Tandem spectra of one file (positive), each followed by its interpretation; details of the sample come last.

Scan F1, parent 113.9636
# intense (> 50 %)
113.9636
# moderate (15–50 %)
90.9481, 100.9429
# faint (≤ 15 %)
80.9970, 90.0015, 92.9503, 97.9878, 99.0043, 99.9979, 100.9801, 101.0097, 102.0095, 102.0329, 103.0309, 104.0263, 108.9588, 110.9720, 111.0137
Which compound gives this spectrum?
Reads as iron adduct ion (FeC2H4NO+). A better scan would help confirm this. Estimated probability 0.95. Retention time: 13.4 min.

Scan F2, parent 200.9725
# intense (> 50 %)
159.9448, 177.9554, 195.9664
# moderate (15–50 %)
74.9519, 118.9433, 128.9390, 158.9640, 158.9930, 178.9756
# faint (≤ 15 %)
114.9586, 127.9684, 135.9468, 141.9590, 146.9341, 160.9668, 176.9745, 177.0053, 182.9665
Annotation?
Likely inorganic or metal-containing ion. Estimated probability 0.65. Retention time: 13.4 min.

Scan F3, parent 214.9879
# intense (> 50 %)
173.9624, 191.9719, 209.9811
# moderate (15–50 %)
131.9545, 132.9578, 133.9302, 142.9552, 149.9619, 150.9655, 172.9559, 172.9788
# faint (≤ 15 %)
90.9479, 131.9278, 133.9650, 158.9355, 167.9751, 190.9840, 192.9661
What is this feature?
Likely inorganic or metal-containing ion. Estimated probability 0.80. Retention time: 13.5 min.

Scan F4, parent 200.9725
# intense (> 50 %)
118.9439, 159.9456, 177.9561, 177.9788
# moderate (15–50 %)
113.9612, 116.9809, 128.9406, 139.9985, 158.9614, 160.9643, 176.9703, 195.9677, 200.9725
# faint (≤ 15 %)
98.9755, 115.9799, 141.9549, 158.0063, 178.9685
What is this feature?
Likely inorganic or metal-containing ion. Estimated probability 0.80. Retention time: 13.5 min.

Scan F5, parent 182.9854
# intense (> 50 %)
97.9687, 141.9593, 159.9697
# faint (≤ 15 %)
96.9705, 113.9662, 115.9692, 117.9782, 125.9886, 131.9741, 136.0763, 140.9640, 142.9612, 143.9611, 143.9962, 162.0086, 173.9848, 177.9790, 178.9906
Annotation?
Likely inorganic or metal-containing ion. Estimated probability 0.80. Retention time: 13.4 min.

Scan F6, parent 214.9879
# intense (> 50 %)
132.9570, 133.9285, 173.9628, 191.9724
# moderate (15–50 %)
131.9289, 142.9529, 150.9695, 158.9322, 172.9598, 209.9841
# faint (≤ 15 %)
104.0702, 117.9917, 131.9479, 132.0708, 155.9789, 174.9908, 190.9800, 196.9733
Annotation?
Likely inorganic or metal-containing ion. Estimated probability 0.80. Retention time: 13.4 min.

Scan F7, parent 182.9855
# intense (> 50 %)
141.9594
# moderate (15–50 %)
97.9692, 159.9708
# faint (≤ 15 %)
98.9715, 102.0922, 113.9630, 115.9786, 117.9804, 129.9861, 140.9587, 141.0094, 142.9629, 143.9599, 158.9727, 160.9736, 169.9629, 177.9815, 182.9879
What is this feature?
Likely inorganic or metal-containing ion. Estimated probability 0.80. Retention time: 13.5 min.

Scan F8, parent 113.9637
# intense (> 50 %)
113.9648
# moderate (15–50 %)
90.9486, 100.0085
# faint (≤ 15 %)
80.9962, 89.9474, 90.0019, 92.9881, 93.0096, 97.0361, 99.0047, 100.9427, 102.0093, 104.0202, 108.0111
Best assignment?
Reads as iron adduct ion (FeC2H4NO+). A better scan would help confirm this. Estimated probability 0.95. Retention time: 13.4 min.

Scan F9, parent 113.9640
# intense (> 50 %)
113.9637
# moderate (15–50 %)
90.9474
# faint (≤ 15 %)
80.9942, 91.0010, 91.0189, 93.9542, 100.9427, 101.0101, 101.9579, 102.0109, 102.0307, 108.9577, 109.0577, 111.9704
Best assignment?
Likely inorganic or metal-containing ion. Estimated probability 0.80. Retention time: 13.5 min.

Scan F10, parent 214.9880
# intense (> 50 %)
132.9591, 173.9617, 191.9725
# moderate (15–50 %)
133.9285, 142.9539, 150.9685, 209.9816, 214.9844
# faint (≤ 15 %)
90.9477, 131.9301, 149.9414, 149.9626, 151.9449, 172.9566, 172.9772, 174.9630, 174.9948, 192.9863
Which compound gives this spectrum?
Likely inorganic or metal-containing ion. Estimated probability 0.80. Retention time: 13.4 min.

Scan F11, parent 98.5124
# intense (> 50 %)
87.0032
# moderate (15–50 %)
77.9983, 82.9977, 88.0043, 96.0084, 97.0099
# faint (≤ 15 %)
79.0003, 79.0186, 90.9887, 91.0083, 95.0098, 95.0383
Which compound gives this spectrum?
No confident match or formula. Retention time: 13.5 min.

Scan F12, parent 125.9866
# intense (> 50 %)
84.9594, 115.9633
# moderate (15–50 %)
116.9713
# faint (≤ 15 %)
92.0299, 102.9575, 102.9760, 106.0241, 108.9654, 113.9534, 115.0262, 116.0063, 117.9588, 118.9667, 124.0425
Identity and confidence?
Likely inorganic or metal-containing ion. Estimated probability 0.80. Retention time: 13.4 min.

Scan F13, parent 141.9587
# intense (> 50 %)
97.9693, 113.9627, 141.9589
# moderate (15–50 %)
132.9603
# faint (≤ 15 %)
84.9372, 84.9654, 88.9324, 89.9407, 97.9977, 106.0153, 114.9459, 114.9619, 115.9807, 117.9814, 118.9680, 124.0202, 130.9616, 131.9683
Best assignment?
Likely inorganic or metal-containing ion. Estimated probability 0.80. Retention time: 13.5 min.

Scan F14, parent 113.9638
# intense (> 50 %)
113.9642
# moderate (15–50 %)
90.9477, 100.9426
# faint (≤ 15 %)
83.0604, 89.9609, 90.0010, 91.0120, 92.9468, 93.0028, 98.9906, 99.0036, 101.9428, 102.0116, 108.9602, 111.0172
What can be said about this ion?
Likely inorganic or metal-containing ion. Estimated probability 0.80. Retention time: 13.4 min.

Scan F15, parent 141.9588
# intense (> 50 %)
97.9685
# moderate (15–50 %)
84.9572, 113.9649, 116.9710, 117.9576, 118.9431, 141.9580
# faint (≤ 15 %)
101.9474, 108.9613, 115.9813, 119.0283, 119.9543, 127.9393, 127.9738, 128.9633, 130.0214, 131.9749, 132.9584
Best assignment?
Likely inorganic or metal-containing ion. Estimated probability 0.65. Retention time: 13.4 min.

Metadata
Species: Mus musculus
Acquired on: Bruker impact HD (Q-TOF)
Study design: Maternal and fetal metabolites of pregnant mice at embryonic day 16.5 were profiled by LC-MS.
Time: embryonic day 16.5
Dataset: Maternal and fetal metabolites GF/SPF E16.5 (mouse)
Keywords: Fetomaternal, Germ-Free, Pregnancy, Microbiome
Accession: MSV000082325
